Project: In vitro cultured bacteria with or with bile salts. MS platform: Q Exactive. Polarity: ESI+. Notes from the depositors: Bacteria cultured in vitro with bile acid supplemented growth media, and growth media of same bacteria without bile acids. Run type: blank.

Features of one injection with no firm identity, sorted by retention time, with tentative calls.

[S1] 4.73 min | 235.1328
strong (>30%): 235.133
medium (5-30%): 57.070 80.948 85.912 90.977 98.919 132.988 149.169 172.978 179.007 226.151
Composition C14H19O3+; not identified further. A better scan would help confirm this.

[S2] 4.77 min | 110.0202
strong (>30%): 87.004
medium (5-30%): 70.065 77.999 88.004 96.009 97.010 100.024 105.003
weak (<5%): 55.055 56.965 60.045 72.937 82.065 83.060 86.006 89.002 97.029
Reads as magnesium adduct ion (MgC2H4N3O+).

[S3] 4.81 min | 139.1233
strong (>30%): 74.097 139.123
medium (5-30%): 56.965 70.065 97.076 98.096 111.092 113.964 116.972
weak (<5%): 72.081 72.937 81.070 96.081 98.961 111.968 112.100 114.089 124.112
Best ion formula, uncertain: C8H15N2+. A better scan would help confirm this.
Fragment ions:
139.123 C8H15N2+ (precursor)
111.092 C6H11N2+ (loss of C2H4)
98.096 C6H12N+ (loss of C2H3N)
97.076 C5H9N2+ (loss of C3H6)
96.081 C6H10N+ (loss of C2H5N)
81.070 C6H9+ (loss of C2H6N2)
74.097 C4H12N+ (loss of C4H3N)
72.081 C4H10N+ (loss of C4H5N)
70.065 C4H8N+ (loss of C4H7N)

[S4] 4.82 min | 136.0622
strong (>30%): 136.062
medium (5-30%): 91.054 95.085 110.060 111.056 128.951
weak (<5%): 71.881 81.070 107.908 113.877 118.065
Best ion formula, uncertain: C5H6N5+. A better scan would help confirm this.

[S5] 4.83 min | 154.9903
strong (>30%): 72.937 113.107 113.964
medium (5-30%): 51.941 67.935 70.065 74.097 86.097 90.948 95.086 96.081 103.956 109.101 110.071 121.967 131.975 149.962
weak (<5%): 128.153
Likely inorganic or metal-containing ion.

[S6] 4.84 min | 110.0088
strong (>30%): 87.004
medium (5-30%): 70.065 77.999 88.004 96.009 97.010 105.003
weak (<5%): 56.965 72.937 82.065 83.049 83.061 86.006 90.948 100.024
Reads as magnesium adduct ion (MgC3H4NO2+).

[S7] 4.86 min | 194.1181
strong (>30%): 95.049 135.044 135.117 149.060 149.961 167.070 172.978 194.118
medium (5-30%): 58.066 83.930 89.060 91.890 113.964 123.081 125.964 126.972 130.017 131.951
Best ion formula, uncertain: C11H16NO2+.

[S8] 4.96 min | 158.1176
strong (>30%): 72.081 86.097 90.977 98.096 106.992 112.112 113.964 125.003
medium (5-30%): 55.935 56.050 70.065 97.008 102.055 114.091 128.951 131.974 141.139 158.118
Ion C8H16NO2+, likely [M+H]+ of C8H15NO2; structure open.
Fragment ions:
158.118 C8H16NO2+ (precursor)
114.091 C6H12NO+ (loss of C2H4O)
112.112 C7H14N+ (loss of CH2O2)
102.055 C4H8NO2+ (loss of C4H8)
98.096 C6H12N+ (loss of C2H4O2)
86.097 C5H12N+ (loss of C3H4O2)
72.081 C4H10N+ (loss of C4H6O2)
70.065 C4H8N+ (loss of C4H8O2)
56.050 C3H6N+ (loss of C5H10O2)

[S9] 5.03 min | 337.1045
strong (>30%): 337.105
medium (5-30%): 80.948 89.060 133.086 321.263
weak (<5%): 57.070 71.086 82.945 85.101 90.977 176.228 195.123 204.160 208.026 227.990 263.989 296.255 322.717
Composition C18H18NaO5+; not identified further. This ion alone may not settle the call.

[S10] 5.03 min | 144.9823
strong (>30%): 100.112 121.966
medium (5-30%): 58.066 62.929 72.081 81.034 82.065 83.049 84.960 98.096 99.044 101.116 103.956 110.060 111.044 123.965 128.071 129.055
Likely inorganic or metal-containing ion. A better scan would help confirm this.

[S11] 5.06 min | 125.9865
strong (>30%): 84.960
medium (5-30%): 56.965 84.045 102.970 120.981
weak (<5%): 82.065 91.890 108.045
Reads as calcium adduct ion (CaC3H4NO2+).

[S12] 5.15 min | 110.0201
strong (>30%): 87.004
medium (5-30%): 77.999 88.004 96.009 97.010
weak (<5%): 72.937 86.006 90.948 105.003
Reads as magnesium adduct ion (MgC2H4N3O+).

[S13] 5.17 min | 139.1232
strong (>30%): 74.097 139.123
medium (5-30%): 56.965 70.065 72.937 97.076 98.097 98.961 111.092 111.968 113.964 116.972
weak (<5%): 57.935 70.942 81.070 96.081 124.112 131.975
Best ion formula, uncertain: C8H15N2+. The call may need more than this one scan.

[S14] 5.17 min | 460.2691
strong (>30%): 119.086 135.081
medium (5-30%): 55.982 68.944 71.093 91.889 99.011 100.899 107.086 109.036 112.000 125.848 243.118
Best ion formula, uncertain: C26H38NO6+. A better scan would help confirm this.
Fragment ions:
243.118 C19H15+
135.081 C9H11O+
119.086 C9H11+
107.086 C8H11+

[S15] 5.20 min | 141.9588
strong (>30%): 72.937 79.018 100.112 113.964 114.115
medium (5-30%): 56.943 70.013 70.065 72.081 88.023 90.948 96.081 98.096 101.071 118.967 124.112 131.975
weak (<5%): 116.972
Likely inorganic or metal-containing ion. A better scan would help confirm this.

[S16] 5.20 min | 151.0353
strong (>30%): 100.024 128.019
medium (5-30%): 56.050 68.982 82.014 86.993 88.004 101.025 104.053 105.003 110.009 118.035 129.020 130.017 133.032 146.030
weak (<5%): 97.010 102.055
Reads as magnesium adduct ion (MgC5H7N2O2+).

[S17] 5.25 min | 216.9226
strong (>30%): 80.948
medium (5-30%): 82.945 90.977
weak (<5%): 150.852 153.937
Reads as salt cluster ion (C2O2ClF3Na3+).

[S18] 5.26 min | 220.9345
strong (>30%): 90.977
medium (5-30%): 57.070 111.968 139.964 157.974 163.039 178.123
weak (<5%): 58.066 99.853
Likely inorganic or metal-containing ion.

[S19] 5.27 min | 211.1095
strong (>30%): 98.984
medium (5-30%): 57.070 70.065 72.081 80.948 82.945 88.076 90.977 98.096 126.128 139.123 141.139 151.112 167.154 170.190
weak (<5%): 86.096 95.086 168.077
Tentatively Di-n-butyl phosphate, CCCCOP(=O)(O)OCCCC or a related isomer (C8H19O4P, [M+H]+).
Fragment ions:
98.984 H4O4P+ (loss of C8H16)
95.086 C7H11+ (loss of CH9O4P)
57.070 C4H9+ (loss of C4H11O4P)
Possible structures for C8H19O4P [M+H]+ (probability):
Di-n-butyl phosphate, CCCCOP(=O)(O)OCCCC, p=0.41
2-Ethylhexyl dihydrogen phosphate, CCCCC(CC)COP(=O)(O)O, p=0.08
Octyl dihydrogen phosphate, CCCCCCCCOP(=O)(O)O, p=0.06
something else, p=0.45

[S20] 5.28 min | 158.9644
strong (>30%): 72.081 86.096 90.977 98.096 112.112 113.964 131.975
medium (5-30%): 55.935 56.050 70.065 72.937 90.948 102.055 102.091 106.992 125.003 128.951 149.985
Likely inorganic or metal-containing ion. A better scan would help confirm this.

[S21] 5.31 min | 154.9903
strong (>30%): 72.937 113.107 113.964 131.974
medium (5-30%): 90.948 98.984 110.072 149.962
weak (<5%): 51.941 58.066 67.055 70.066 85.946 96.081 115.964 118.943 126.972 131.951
Likely inorganic or metal-containing ion.

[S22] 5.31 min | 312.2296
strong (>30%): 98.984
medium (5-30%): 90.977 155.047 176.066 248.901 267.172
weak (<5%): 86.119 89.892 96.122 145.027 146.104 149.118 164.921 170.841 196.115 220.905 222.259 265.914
Best ion formula, uncertain: C14H35NO4P+. A better scan would help confirm this.
Fragment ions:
267.172 C12H28O4P+ (loss of C2H7N)
155.047 C4H12O4P+ (loss of C10H23N)
98.984 H4O4P+

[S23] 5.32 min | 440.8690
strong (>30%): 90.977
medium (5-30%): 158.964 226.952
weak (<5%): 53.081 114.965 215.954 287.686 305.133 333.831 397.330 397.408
Likely inorganic or metal-containing ion.

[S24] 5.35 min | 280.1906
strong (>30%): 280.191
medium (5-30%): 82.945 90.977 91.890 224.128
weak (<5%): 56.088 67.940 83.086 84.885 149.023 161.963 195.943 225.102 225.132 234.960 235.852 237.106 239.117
Best ion formula, uncertain: C16H26NO3+.

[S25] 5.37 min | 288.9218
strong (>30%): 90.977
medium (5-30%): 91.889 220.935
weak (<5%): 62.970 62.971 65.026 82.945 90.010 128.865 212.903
Likely inorganic or metal-containing ion.
